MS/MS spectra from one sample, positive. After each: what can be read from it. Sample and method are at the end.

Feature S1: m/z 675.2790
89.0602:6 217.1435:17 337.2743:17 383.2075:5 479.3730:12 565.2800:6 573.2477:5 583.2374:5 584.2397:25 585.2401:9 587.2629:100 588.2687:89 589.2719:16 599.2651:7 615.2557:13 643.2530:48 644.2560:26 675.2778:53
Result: Neutral losses: CH4O to 643.2530. Fragments with one fitting formula: 89.0602 C4H9O2+. No confident formula. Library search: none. Retention time: 1118 s.

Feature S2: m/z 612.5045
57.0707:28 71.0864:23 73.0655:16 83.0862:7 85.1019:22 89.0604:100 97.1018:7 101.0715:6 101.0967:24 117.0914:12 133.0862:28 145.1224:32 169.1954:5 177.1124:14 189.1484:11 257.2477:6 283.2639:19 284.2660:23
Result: Tentatively CCCCCCCCCCCCOCCOCCOCCOCCOCCOCCOCCOCCOCCCC or a related isomer (C32H66O9, [M+NH4]+). Likely class: Organooxygen compounds. Confidence 0.64. Retention time: 1120 s.
Peaks:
- 283.2639 = C18H35O2+
- 257.2477 = C16H33O2+
- 189.1484 = C10H21O3+
- 169.1954 = C12H25+
- 145.1224 = C8H17O2+
- 117.0914 = C6H13O2+
- 101.0967 = C6H13O+
- 97.1018 = C7H13+
- 85.1019 = C6H13+
- 83.0862 = C6H11+
- 73.0655 = C4H9O+
- 71.0864 = C5H11+
- 57.0707 = C4H9+
Candidates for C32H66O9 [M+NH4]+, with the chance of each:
- CCCCCCCCCCCCOCCOCCOCCOCCOCCOCCOCCOCCOCCCC: 0.64
- CCCCCCCCCCCCCCCCOCCOCCOCCOCCOCCOCCOCCOCCO: 0.04
- something else: 0.32

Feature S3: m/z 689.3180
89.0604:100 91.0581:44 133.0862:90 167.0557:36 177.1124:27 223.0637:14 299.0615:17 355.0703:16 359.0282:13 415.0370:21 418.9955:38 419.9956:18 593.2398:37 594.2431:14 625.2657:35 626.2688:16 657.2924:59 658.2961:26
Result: Neutral losses: CH4O to 657.2924. Fragments with one fitting formula: 89.0604 C4H9O2+. Possible markers: 89.0604 (polyethylene glycol unit). No confident formula. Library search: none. Retention time: 1120 s.

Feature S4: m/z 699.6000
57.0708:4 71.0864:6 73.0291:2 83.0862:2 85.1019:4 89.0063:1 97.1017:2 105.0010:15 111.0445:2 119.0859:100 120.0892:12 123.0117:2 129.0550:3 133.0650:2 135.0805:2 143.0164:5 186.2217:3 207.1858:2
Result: Ion formula probably C42H83O5S+. Confidence 0.52. Retention time: 1121 s.
Peaks:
- 143.0164 = C6H7O2S+
- 119.0859 = C9H11+
- 105.0010 = C3H5O2S+
- 71.0864 = C5H11+
- 57.0708 = C4H9+
Candidates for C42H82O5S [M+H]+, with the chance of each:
- octadecyl 3-(3-octadecoxy-3-oxopropyl)sulfinylpropanoate, CCCCCCCCCCCCCCCCCCOC(=O)CCS(=O)CCC(=O)OCCCCCCCCCCCCCCCCCC: 0.09
- CCCCCCCCCCCCCCCCCCOC(=O)CCSCCC(=O)OCCCCCCCCCCCCCCCCCCO (in silico): 0.05
- something else: 0.86

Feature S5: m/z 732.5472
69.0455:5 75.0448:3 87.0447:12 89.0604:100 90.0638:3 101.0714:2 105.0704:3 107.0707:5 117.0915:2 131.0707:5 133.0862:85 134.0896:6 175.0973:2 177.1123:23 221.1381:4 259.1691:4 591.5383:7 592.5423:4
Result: Tentatively CCCCCCCCCCCCOCCOCCOCCOCCOCCOCCOCCOCCOCCOCCOCCOCCO or a related isomer (C36H74O13, [M+NH4]+). Likely class: Organooxygen compounds. Confidence 0.51. Retention time: 1124 s.
Peaks:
- 259.1691 = C17H23O2+
- 177.1123 = C8H17O4+
- 133.0862 = C6H13O3+
- 131.0707 = C6H11O3+
- 107.0707 = C4H11O3+
- 89.0604 = C4H9O2+
- 87.0447 = C4H7O2+
Candidates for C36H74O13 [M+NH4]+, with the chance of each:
- CCCCCCCCCCCCOCCOCCOCCOCCOCCOCCOCCOCCOCCOCCOCCOCCO: 0.51
- something else: 0.49

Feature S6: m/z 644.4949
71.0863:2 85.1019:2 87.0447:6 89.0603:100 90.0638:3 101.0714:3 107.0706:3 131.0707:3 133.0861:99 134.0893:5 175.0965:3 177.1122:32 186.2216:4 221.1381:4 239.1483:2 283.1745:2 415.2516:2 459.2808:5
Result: C32H70NO11+; most likely C32H66O11 as [M+NH4]+. No structure assigned. Likely class: Organooxygen compounds. Confidence 0.89. Retention time: 1125 s.
Peaks:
- 459.2808 = C20H43O11+
- 177.1122 = C8H17O4+
- 133.0861 = C6H13O3+
- 89.0603 = C4H9O2+
- 87.0447 = C4H7O2+
Candidates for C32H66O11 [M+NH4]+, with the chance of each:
- CCCCCCCCCCCCOCCOCCOCCOCCOCCOCCOCCOCCOCCOCCO: 0.37
- CC(C)CC(C)CC(CC(C)C)OCCOCCOCCOCCOCCOCCOCCOCCOCCOCCO: 0.06
- CCCCCCCCCCC(C)OCCOCCOCCOCCOCCOCCOCCOCCOCCOCCO (in silico): 0.04
- something else: 0.53

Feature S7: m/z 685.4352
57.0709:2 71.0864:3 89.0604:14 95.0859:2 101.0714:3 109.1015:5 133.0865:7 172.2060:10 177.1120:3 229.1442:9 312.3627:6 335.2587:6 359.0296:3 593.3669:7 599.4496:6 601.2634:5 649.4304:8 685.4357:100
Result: Ion formula C42H63NaO4P+; adduct and structure open. Another ion of the same compound would help confirm this. Retention time: 1125 s.

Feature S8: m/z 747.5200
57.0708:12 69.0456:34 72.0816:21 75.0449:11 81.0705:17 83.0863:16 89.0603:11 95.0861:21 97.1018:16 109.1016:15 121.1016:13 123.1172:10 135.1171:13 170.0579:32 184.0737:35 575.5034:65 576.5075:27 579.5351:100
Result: Fragments with one fitting formula: 135.1171 C10H15+, 123.1172 C9H15+, 121.1016 C9H13+, 109.1016 C8H13+, 97.1018 C7H13+, 95.0861 C7H11+, 89.0603 C4H9O2+, 83.0863 C6H11+, 81.0705 C6H9+, 75.0449 C3H7O2+, 72.0816 C4H10N+, 69.0456 C3H5N2+, 57.0708 C4H9+. No confident formula. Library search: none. Retention time: 1126 s.

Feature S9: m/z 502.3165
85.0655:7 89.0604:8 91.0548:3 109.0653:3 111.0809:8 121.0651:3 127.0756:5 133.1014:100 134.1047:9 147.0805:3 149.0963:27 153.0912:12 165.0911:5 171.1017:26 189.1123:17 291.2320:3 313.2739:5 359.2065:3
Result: Likely CCCc1ccc(C2OC(C(O)CO)C3OC(c4ccc(CCC)cc4)OC(CCC)C3O2)cc1 (C29H40O6, [M+NH4]+). Likely class: Benzene and substituted derivatives. Confidence 0.79. Retention time: 1127 s.
Peaks:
- 313.2739 = C19H37O3+
- 189.1123 = C9H17O4+
- 171.1017 = C9H15O3+
- 165.0911 = C10H13O2+
- 153.0912 = C9H13O2+
- 149.0963 = C10H13O+
- 133.1014 = C10H13+
- 127.0756 = C7H11O2+
- 111.0809 = C7H11O+
- 85.0655 = C5H9O+
Candidates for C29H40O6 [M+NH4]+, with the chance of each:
- CCCc1ccc(C2OC(C(O)CO)C3OC(c4ccc(CCC)cc4)OC(CCC)C3O2)cc1: 0.79
- something else: 0.21

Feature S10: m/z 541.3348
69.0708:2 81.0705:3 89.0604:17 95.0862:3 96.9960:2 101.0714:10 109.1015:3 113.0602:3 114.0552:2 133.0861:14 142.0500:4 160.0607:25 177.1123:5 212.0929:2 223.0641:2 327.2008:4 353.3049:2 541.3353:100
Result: Fragments with one fitting formula: 142.0500 C6H8NO3+, 114.0552 C5H8NO2+, 109.1015 C8H13+, 101.0714 C4H9N2O+, 95.0862 C7H11+, 89.0604 C4H9O2+, 81.0705 C6H9+, 69.0708 C5H9+. Possible markers: 89.0604 (polyethylene glycol unit). No confident formula. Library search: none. Retention time: 1128 s.

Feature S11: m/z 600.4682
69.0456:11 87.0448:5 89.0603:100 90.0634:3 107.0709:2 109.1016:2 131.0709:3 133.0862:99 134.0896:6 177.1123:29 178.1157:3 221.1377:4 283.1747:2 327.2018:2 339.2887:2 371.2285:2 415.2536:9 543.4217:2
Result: Likely Polidocanol, CCCCCCCCCCCCOCCOCCOCCOCCOCCOCCOCCOCCOCCO or a close isomer (C30H62O10, [M+NH4]+). Likely class: Organooxygen compounds. Confidence 0.85. Retention time: 1131 s.
Peaks:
- 415.2536 = C18H39O10+
- 177.1123 = C8H17O4+
- 133.0862 = C6H13O3+
- 89.0603 = C4H9O2+
- 87.0448 = C4H7O2+
Candidates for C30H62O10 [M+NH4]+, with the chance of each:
- Polidocanol, CCCCCCCCCCCCOCCOCCOCCOCCOCCOCCOCCOCCOCCO: 0.85
- something else: 0.15

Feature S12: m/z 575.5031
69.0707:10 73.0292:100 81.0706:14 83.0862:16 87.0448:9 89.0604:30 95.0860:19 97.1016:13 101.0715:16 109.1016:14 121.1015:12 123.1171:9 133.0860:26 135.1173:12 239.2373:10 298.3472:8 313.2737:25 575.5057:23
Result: Ion formula probably C37H67O4+. Retention time: 1132 s.
Peaks:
- 575.5057 = C37H67O4+ precursor
- 313.2737 = C19H37O3+
- 239.2373 = C16H31O+
- 135.1173 = C10H15+
- 123.1171 = C9H15+
- 121.1015 = C9H13+
- 109.1016 = C8H13+
- 97.1016 = C7H13+
- 95.0860 = C7H11+
- 87.0448 = C4H7O2+
- 83.0862 = C6H11+
- 81.0706 = C6H9+
- 73.0292 = C3H5O2+
- 69.0707 = C5H9+

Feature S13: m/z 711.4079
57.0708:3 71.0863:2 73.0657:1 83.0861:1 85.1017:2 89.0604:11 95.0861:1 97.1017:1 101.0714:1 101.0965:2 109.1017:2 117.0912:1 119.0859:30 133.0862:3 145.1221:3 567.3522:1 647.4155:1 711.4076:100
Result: Fragments with one fitting formula: 119.0859 C9H11+, 109.1017 C8H13+, 101.0965 C6H13O+, 89.0604 C4H9O2+, 85.1017 C6H13+, 71.0863 C5H11+, 57.0708 C4H9+. Possible markers: 89.0604 (polyethylene glycol unit). Formula candidates: C36H59N2O12+, score 0.14. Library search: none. Retention time: 1134 s.

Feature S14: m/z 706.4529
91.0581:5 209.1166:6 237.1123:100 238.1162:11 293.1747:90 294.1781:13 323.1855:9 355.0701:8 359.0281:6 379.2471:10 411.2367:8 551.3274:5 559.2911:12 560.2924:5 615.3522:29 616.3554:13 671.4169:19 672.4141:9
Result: Ion formula probably C39H64NO10+. Confidence 0.61. Retention time: 1135 s.
Peaks:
- 672.4141 = C38H58NO9+ (loss of CH6O)
- 671.4169 = C39H59O9+ (loss of H2O + NH3)
- 323.1855 = C18H27O5+
- 293.1747 = C17H25O4+
- 237.1123 = C13H17O4+

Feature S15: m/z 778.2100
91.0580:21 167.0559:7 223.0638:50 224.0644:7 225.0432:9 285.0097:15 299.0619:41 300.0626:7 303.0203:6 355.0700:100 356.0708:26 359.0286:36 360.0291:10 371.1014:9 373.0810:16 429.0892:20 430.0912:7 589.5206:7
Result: Likely siloxane background ion. Confidence 0.95. Retention time: 1135 s.

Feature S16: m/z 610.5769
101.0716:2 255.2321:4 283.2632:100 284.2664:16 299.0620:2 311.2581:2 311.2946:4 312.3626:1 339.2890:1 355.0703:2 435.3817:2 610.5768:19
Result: Ion formula probably C38H76NO4+. Confidence 0.82. Retention time: 1136 s.
Peaks:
- 610.5768 = C38H76NO4+ precursor
- 283.2632 = C18H35O2+
- 255.2321 = C16H31O2+
Candidates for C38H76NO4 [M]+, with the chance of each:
- bis(2-hexadecanoyloxyethyl)-dimethylazanium, CCCCCCCCCCCCCCCC(=O)OCC[N+](C)(C)CCOC(=O)CCCCCCCCCCCCCCC: 0.36
- something else: 0.64

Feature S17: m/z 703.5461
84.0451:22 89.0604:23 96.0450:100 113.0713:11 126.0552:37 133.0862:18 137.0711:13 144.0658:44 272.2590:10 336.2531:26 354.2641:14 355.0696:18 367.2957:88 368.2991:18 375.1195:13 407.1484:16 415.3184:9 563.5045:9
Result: Fragments with one fitting formula: 144.0658 C6H10NO3+, 113.0713 C5H9N2O+, 96.0450 C5H6NO+, 89.0604 C4H9O2+, 84.0451 C4H6NO+. Possible markers: 89.0604 (polyethylene glycol unit), 84.0451 (glutamate or glutamine fragment). Formula candidates: C38H75N2O9+, score 0.18. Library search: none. Retention time: 1136 s.

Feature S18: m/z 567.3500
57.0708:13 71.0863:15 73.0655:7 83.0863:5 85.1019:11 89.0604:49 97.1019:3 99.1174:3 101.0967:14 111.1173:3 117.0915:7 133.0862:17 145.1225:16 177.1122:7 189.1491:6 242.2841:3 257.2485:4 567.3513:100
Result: Fragments with one fitting formula: 117.0915 C6H13O2+, 111.1173 C8H15+, 101.0967 C6H13O+, 99.1174 C7H15+, 97.1019 C7H13+, 89.0604 C4H9O2+, 85.1019 C6H13+, 83.0863 C6H11+, 73.0655 C4H9O+, 71.0863 C5H11+, 57.0708 C4H9+. Possible markers: 89.0604 (polyethylene glycol unit). Formula candidates: C26H51N2O11+, score 0.18. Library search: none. Retention time: 1137 s.

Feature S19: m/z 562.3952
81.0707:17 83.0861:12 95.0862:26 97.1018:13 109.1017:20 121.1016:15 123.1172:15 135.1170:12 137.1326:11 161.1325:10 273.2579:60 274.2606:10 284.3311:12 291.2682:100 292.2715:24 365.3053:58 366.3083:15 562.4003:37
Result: Fragments with one fitting formula: 161.1325 C12H17+, 137.1326 C10H17+, 135.1170 C10H15+, 123.1172 C9H15+, 121.1016 C9H13+, 109.1017 C8H13+, 97.1018 C7H13+, 95.0862 C7H11+, 83.0861 C6H11+, 81.0707 C6H9+. No confident formula. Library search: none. Retention time: 1137 s.

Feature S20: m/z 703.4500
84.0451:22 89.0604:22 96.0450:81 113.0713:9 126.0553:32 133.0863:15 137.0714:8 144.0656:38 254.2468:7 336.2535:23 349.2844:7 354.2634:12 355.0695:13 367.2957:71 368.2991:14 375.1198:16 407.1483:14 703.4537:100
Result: Fragments with one fitting formula: 144.0656 C6H10NO3+, 113.0713 C5H9N2O+, 96.0450 C5H6NO+, 89.0604 C4H9O2+, 84.0451 C4H6NO+. Possible markers: 89.0604 (polyethylene glycol unit), 84.0451 (glutamate or glutamine fragment). No confident formula. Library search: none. Retention time: 1137 s.

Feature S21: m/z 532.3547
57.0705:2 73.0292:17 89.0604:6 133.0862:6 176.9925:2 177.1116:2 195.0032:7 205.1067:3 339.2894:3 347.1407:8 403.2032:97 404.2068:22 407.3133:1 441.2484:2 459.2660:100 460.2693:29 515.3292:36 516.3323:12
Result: Ion formula probably C31H51NO4P+. Another ion of the same compound would help confirm this. Confidence 0.69. Retention time: 1138 s.
Peaks:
- 515.3292 = C31H48O4P+ (loss of NH3)
- 459.2660 = C27H40O4P+ (loss of C4H11N)
- 403.2032 = C23H32O4P+
- 347.1407 = C19H24O4P+

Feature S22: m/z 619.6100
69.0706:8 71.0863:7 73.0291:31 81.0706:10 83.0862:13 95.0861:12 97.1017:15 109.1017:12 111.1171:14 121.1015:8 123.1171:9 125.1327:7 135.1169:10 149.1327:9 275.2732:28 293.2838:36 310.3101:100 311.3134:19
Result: Ion formula probably C40H79N2O2+. Likely class: Fatty Acyls. Confidence 0.80. Retention time: 1139 s.
Peaks:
- 293.2838 = C20H37O+
- 275.2732 = C20H35+
- 149.1327 = C11H17+
- 135.1169 = C10H15+
- 125.1327 = C9H17+
- 123.1171 = C9H15+
- 121.1015 = C9H13+
- 111.1171 = C8H15+
- 109.1017 = C8H13+
- 97.1017 = C7H13+
- 95.0861 = C7H11+
- 83.0862 = C6H11+
- 81.0706 = C6H9+
- 73.0291 = C3H5O2+
- 71.0863 = C5H11+
- 69.0706 = C5H9+

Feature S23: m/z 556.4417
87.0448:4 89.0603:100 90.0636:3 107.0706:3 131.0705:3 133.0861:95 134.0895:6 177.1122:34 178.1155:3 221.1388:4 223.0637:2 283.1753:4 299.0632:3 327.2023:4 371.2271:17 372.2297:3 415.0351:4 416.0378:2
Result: Tentatively Octaethylene glycol monododecyl ether, CCCCCCCCCCCCOCCOCCOCCOCCOCCOCCOCCOCCO or a related isomer (C28H58O9, [M+NH4]+). Likely class: Organooxygen compounds. Confidence 0.58. Retention time: 1140 s.
Peaks:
- 221.1388 = C10H21O5+
- 177.1122 = C8H17O4+
- 133.0861 = C6H13O3+
- 89.0603 = C4H9O2+
- 87.0448 = C4H7O2+
Candidates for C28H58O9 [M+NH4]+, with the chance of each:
- Octaethylene glycol monododecyl ether, CCCCCCCCCCCCOCCOCCOCCOCCOCCOCCOCCOCCO: 0.58
- something else: 0.42

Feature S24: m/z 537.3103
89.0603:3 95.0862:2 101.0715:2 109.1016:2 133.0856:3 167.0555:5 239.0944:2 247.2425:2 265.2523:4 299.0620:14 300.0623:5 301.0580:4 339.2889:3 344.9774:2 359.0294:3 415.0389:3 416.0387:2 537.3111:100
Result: Ion formula probably C31H47NaO4P+. Another ion of the same compound would help confirm this. Retention time: 1140 s.

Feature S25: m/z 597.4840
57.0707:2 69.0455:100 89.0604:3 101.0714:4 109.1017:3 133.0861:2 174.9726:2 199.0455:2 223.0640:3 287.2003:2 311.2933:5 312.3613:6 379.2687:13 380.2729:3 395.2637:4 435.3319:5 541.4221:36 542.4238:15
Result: Ion formula probably C37H66NaO4+. Another ion of the same compound would help confirm this. Some main peaks are unassigned, so the spectrum may be mixed. Retention time: 1141 s.

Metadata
Organism: Nostoc punctiforme
MS platform: Q Exactive
Preparation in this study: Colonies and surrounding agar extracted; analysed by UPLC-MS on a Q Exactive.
Genotype: wild type
Extract: colony and surrounding agar
Strain: ATCC 29133 (PCC 73102)
Dataset: Nostoc punctiforme ATCC 29133
